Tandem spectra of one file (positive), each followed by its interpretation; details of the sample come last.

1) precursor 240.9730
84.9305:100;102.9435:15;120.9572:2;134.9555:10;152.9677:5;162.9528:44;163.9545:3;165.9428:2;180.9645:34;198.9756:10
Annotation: Reads as inorganic or metal-containing ion. Observed at 282 s.

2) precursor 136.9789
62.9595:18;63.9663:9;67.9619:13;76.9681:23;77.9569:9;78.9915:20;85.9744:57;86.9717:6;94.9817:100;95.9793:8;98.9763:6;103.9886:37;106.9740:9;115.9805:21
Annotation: Reads as inorganic or metal-containing ion. Observed at 283 s.

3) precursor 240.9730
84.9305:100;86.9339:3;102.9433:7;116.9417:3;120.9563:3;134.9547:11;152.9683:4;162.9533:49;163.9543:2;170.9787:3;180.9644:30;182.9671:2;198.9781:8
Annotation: Reads as inorganic or metal-containing ion. Observed at 284 s.

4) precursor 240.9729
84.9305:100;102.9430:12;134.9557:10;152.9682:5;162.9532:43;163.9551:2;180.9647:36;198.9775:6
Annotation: Reads as inorganic or metal-containing ion. Observed at 285 s.

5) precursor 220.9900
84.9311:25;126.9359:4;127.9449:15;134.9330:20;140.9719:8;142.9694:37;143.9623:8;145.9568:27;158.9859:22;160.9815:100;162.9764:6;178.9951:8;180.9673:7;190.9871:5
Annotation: Reads as inorganic or metal-containing ion. Observed at 286 s.

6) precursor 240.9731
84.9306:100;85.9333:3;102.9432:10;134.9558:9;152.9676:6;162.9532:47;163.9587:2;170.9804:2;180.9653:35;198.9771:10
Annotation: Reads as inorganic or metal-containing ion. Observed at 287 s.

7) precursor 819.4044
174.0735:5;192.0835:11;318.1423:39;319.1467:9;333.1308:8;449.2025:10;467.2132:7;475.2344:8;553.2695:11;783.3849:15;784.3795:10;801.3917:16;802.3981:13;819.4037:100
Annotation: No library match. Formula: undetermined. Neutral losses: H2O to 801.3917, 2 H2O to 783.3849. Observed at 293 s.

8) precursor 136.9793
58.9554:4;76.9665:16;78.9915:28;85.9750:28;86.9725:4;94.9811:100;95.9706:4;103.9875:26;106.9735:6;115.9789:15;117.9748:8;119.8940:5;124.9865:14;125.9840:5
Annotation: Reads as inorganic or metal-containing ion. Observed at 313 s.

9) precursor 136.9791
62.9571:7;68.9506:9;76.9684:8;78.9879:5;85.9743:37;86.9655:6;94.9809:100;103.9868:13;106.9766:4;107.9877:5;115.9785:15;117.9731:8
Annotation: Reads as inorganic or metal-containing ion. Observed at 317 s.

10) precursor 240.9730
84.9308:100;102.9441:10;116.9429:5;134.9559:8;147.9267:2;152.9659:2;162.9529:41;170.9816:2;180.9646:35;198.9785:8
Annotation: Reads as inorganic or metal-containing ion. Observed at 319 s.

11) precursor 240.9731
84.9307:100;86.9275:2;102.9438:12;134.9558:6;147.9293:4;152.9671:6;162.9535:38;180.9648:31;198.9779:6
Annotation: Reads as inorganic or metal-containing ion. Observed at 321 s.

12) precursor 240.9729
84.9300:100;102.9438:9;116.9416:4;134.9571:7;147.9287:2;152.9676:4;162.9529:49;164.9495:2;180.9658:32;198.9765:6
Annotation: Reads as inorganic or metal-containing ion. Observed at 323 s.

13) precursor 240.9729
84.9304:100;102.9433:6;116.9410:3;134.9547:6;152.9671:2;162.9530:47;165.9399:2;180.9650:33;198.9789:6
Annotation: Reads as inorganic or metal-containing ion. Observed at 324 s.

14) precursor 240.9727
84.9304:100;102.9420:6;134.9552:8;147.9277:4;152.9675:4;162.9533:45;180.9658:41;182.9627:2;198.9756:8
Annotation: Reads as inorganic or metal-containing ion. Observed at 357 s.

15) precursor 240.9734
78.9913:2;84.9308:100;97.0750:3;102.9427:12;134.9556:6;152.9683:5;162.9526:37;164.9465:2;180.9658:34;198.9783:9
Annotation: Reads as inorganic or metal-containing ion. Observed at 358 s.

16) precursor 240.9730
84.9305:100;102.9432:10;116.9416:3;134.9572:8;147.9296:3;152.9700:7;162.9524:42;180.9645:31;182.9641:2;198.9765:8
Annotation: Reads as inorganic or metal-containing ion. Observed at 360 s.

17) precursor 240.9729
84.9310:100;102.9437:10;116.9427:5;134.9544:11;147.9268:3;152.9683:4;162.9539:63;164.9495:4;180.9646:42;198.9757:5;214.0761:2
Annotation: Reads as inorganic or metal-containing ion. Observed at 363 s.

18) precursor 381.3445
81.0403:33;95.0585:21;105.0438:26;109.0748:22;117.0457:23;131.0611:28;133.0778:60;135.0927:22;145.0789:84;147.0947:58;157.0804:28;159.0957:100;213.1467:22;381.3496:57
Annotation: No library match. Formula: undetermined. Observed at 368 s.

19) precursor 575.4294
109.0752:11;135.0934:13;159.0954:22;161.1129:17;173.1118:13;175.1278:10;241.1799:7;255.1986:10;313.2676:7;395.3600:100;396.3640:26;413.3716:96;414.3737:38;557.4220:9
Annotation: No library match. Formula: undetermined. Neutral losses: C6H10O5 to 413.3716, C6H12O6 to 395.3600. Observed at 373 s.

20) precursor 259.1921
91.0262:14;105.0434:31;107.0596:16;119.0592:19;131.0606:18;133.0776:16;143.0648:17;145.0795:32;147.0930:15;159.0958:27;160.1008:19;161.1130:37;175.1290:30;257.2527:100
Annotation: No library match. Formula: undetermined. Observed at 386 s.

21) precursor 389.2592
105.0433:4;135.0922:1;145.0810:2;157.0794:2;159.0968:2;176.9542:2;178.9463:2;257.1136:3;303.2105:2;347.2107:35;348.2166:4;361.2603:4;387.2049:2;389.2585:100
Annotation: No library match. Tentative formulas, best first: C26H33N2O+ (64% of fragment height). Neutral losses: CO to 361.2603, C3H6 to 347.2107. Observed at 393 s.

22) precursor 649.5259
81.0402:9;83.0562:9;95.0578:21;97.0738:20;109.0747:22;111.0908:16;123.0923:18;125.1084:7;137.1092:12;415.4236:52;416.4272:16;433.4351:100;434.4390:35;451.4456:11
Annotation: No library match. Formula: undetermined. Fragments with one fitting formula: 125.1084 C7H13N2+, 123.0923 C7H11N2+. Observed at 396 s.

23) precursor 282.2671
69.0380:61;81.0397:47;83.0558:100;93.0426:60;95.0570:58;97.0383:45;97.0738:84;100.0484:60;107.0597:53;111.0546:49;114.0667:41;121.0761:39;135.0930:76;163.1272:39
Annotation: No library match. Formula: undetermined. Observed at 400 s.

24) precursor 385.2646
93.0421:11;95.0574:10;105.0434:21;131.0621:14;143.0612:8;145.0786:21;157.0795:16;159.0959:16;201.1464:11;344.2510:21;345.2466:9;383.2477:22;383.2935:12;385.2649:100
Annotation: Tentative composition C27H33N2+. This scan alone may not settle the call. Observed at 412 s.

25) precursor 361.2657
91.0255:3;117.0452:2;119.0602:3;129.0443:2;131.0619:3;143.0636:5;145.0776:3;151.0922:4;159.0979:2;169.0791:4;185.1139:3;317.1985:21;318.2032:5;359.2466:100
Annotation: Tentative composition C25H33N2+. Observed at 418 s.

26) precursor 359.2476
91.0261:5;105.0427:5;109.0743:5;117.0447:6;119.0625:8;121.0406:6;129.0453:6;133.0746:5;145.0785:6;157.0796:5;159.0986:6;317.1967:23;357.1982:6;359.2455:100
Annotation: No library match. Formula: undetermined. Neutral losses: C3H6 to 317.1967. Observed at 420 s.

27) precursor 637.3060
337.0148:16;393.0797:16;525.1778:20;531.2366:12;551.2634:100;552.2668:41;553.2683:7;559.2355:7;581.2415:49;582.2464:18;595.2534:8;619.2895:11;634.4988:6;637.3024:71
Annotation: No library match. Formula: undetermined. Neutral losses: H2O to 619.2895, C4H8 to 581.2415. Observed at 421 s.

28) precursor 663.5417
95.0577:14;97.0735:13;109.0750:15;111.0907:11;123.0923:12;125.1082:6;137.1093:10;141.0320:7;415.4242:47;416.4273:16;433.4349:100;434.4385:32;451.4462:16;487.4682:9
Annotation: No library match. Formula: undetermined. Fragments with one fitting formula: 125.1082 C7H13N2+, 123.0923 C7H11N2+. Observed at 421 s.

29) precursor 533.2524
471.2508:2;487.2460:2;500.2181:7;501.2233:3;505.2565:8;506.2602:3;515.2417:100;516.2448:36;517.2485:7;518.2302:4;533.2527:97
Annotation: Tentative composition C33H33N4O3+. Observed at 424 s.
Peaks: 505.2565 C32H33N4O2+ loss of CO; 515.2417 C33H31N4O2+ loss of H2O; 533.2527 C33H33N4O3+ (precursor)

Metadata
Organism: Cyanobacteria
MS platform: maXis
Preparation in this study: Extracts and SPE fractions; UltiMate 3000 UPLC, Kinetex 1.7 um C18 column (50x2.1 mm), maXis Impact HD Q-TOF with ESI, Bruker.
Method: C18 reversed phase, ESI, maXis Q-TOF
Study: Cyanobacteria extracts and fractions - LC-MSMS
Tags: Cyanobacteria
